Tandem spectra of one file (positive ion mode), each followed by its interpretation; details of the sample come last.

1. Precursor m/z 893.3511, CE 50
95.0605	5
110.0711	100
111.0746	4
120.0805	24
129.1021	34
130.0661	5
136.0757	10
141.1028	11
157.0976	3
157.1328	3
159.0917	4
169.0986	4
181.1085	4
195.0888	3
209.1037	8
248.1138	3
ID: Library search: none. Formula: undetermined. By mass alone: 136.0757 C8H10NO+, 129.1021 C6H13N2O+, 120.0805 C8H10N+, 110.0711 C5H8N3+. The spectrum may be mixed. tR 14.5 min.

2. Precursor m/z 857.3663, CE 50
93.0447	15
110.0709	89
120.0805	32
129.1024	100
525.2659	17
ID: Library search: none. Formula: undetermined. By mass alone: 129.1024 C6H13N2O+, 120.0805 C8H10N+, 110.0709 C5H8N3+, 93.0447 C5H5N2+. The spectrum may be mixed. tR 14.4 min.

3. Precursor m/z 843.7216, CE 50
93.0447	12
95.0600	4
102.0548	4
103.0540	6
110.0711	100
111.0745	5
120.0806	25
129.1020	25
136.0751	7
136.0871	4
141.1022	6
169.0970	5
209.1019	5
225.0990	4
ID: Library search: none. Formula: undetermined. By mass alone: 141.1022 C7H13N2O+, 136.0751 C8H10NO+, 129.1020 C6H13N2O+, 120.0806 C8H10N+, 110.0711 C5H8N3+, 103.0540 C8H7+, 93.0447 C5H5N2+. The spectrum may be mixed. tR 14.3 min.

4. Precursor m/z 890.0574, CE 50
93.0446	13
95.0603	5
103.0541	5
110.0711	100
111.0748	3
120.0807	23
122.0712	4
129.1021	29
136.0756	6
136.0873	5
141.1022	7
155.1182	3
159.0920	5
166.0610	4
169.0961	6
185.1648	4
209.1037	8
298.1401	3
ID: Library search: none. Formula: undetermined. By mass alone: 141.1022 C7H13N2O+, 136.0756 C8H10NO+, 129.1021 C6H13N2O+, 120.0807 C8H10N+, 110.0711 C5H8N3+, 95.0603 C5H7N2+, 93.0446 C5H5N2+. The spectrum may be mixed. tR 14.3 min.

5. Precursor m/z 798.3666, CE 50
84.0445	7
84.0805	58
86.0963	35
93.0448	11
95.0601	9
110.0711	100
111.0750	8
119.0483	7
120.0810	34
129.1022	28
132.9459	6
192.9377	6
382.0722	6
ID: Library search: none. Formula: undetermined. By mass alone: 129.1022 C6H13N2O+, 120.0810 C8H10N+, 110.0711 C5H8N3+, 95.0601 C5H7N2+, 93.0448 C5H5N2+, 86.0963 C5H12N+, 84.0805 C5H10N+, 84.0445 C4H6NO+. tR 14.4 min.

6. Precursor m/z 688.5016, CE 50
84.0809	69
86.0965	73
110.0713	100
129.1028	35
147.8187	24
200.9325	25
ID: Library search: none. Formula: undetermined. By mass alone: 110.0713 C5H8N3+, 86.0965 C5H12N+, 84.0809 C5H10N+. The spectrum may be mixed. tR 14.4 min.

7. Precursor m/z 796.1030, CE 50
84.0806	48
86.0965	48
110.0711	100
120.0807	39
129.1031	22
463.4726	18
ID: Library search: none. Formula: undetermined. By mass alone: 120.0807 C8H10N+, 110.0711 C5H8N3+, 86.0965 C5H12N+, 84.0806 C5H10N+. The spectrum may be mixed. tR 14.2 min.

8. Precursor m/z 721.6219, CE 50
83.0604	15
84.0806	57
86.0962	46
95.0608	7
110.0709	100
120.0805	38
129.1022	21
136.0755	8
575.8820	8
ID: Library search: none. Formula: undetermined. By mass alone: 136.0755 C8H10NO+, 129.1022 C6H13N2O+, 120.0805 C8H10N+, 110.0709 C5H8N3+, 86.0962 C5H12N+, 84.0806 C5H10N+, 83.0604 C4H7N2+. tR 14.3 min.

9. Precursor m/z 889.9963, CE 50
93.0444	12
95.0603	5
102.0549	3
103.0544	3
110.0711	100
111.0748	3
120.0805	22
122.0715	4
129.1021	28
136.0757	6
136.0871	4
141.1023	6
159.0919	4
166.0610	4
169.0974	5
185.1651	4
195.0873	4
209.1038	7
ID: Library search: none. Formula: undetermined. By mass alone: 141.1023 C7H13N2O+, 136.0757 C8H10NO+, 129.1021 C6H13N2O+, 120.0805 C8H10N+, 110.0711 C5H8N3+, 93.0444 C5H5N2+. The spectrum may be mixed. tR 14.3 min.

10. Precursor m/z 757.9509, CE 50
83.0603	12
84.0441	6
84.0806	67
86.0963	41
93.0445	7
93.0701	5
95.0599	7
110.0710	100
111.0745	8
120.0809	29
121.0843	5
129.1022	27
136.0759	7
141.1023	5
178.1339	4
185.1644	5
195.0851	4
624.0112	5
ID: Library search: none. Formula: undetermined. By mass alone: 136.0759 C8H10NO+, 129.1022 C6H13N2O+, 120.0809 C8H10N+, 110.0710 C5H8N3+, 95.0599 C5H7N2+, 93.0445 C5H5N2+, 86.0963 C5H12N+, 84.0806 C5H10N+, 84.0441 C4H6NO+, 83.0603 C4H7N2+. tR 14.4 min.

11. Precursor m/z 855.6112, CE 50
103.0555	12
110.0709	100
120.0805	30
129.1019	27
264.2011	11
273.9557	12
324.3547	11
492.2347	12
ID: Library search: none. Formula: undetermined. By mass alone: 129.1019 C6H13N2O+, 120.0805 C8H10N+, 110.0709 C5H8N3+. tR 14.4 min.

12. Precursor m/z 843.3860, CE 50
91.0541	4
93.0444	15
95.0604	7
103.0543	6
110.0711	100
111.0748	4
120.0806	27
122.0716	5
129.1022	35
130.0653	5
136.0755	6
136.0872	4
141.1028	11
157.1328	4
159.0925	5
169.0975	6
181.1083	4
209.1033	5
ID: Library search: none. Formula: undetermined. By mass alone: 136.0755 C8H10NO+, 129.1022 C6H13N2O+, 120.0806 C8H10N+, 110.0711 C5H8N3+, 103.0543 C8H7+, 95.0604 C5H7N2+, 93.0444 C5H5N2+. The spectrum may be mixed. tR 14.6 min.

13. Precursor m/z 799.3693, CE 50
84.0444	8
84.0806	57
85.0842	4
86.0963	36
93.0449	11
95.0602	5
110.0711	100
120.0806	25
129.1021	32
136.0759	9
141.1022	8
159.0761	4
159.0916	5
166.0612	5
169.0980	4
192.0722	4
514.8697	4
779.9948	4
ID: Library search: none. Formula: undetermined. By mass alone: 159.0916 C10H11N2+, 141.1022 C7H13N2O+, 136.0759 C8H10NO+, 129.1021 C6H13N2O+, 120.0806 C8H10N+, 110.0711 C5H8N3+, 95.0602 C5H7N2+, 93.0449 C5H5N2+, 86.0963 C5H12N+, 84.0806 C5H10N+, 84.0444 C4H6NO+. The spectrum may be mixed. tR 14.6 min.

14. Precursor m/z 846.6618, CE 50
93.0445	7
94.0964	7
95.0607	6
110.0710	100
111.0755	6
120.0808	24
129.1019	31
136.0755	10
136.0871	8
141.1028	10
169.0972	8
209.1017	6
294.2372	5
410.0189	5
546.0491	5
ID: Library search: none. Formula: undetermined. By mass alone: 169.0972 C8H13N2O2+, 136.0871 C7H10N3+, 136.0755 C8H10NO+, 129.1019 C6H13N2O+, 120.0808 C8H10N+, 110.0710 C5H8N3+, 95.0607 C5H7N2+, 93.0445 C5H5N2+. The spectrum may be mixed. tR 14.5 min.

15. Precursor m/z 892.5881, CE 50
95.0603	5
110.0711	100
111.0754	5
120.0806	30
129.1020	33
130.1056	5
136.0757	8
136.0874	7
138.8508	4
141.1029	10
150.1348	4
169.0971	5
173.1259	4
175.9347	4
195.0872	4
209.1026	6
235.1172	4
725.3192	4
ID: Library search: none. Formula: undetermined. By mass alone: 136.0757 C8H10NO+, 129.1020 C6H13N2O+, 120.0806 C8H10N+, 110.0711 C5H8N3+. The spectrum may be mixed. tR 14.5 min.

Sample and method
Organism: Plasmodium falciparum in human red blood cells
MS platform: Thermo Orbitrap Exploris 240
Dose: 41 µM
Strain: PfD7-GFP
Time: 8 h
Material: red blood cells
Health: infected
This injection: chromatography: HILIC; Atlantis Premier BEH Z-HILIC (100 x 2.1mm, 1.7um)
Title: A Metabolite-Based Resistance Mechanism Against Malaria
